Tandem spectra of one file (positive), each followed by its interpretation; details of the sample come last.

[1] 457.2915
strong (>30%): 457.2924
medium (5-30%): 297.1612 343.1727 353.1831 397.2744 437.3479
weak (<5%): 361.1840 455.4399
Tentative composition C26H42NaO5+. A better scan would help confirm this. It comes off at 454 s.

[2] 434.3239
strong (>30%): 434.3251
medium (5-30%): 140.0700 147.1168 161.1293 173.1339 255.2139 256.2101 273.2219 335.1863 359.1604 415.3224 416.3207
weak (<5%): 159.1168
The ion is C24H45NNaO4+. This ion alone may not settle the call. It comes off at 457 s.

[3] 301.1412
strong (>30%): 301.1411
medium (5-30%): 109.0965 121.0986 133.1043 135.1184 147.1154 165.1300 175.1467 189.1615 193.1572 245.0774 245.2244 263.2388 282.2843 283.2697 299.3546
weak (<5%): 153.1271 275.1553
Tentative composition C16H22NaO4+. It comes off at 463 s.

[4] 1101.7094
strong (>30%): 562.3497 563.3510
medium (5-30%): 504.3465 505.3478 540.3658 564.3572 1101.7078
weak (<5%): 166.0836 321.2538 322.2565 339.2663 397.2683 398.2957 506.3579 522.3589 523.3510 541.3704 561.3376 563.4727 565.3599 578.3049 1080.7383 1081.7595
The ion is C66H98N2NaO10+. Some main peaks are unassigned, so the spectrum may be mixed. It comes off at 394 s.

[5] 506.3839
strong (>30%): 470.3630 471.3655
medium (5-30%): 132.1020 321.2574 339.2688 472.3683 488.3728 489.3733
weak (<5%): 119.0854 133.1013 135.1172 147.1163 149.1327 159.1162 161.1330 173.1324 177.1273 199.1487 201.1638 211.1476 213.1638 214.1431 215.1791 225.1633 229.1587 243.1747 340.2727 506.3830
[M+H]+ of C30H51NO5; a weak lead is leucinodeoxycholic acid, CC(C)CC(NC(=O)CCC(C)C1CCC2C3CCC4CC(O)CCC4(C)C3CC(O)C12C)C(=O)O or something close to it. Class: Steroids and steroid derivatives. It comes off at 384 s.
Annotated peaks: 132.1020: C6H14NO2+; 213.1638: C16H21+; 470.3630: C30H48NO3+; 488.3728: C30H50NO4+; 506.3830: precursor
Candidates for C30H51NO5 [M+H]+, with the chance of each: leucinodeoxycholic acid, CC(C)CC(NC(=O)CCC(C)C1CCC2C3CCC4CC(O)CCC4(C)C3CC(O)C12C)C(=O)O: 0.43; Ile-DCA, CCC(C)C(NC(=O)CCC(C)C1CCC2C3CCC4CC(O)CCC4(C)C3CC(O)C12C)C(=O)O: 0.07; something else: 0.50

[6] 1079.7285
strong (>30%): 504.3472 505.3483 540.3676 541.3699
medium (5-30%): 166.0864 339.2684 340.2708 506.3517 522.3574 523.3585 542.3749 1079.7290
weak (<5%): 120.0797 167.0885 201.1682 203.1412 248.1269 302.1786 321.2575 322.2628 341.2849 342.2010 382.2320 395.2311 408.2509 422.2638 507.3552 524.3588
The ion is C66H99N2O10+. It comes off at 394 s.

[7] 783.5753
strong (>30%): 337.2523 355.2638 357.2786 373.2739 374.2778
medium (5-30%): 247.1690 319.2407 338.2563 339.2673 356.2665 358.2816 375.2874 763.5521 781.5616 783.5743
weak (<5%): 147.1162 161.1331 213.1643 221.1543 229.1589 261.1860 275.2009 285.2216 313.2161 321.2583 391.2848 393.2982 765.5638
Tentative composition C48H79O8+. It comes off at 366 s.
Annotated peaks: 213.1643: C16H21+; 247.1690: C16H23O2+; 261.1860: C17H25O2+; 285.2216: C20H29O+; 319.2407: C24H31+; 337.2523: C24H33O+; 339.2673: C24H35O+; 355.2638: C24H35O2+; 357.2786: C24H37O2+; 373.2739: C24H37O3+; 375.2874: C24H39O3+; 765.5638: C48H77O7+; 783.5743: precursor

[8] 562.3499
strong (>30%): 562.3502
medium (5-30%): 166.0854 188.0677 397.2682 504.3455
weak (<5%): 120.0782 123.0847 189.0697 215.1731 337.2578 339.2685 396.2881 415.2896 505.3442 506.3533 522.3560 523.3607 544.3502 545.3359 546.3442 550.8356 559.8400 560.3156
Likely Phe-DCA, CC(CCC(=O)NC(Cc1ccccc1)C(=O)O)C1CCC2C3CCC4CC(O)CCC4(C)C3CC(O)C12C or a close isomer (C33H49NO5, [M+Na]+). It comes off at 394 s.

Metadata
Sample origin: Homo sapiens
Instrument: maXis
Study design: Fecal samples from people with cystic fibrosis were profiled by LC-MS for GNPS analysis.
Clinical group: cystic fibrosis
Material: feces
Project: CF Fecal study
Keywords: cystic fibrosis, fecal
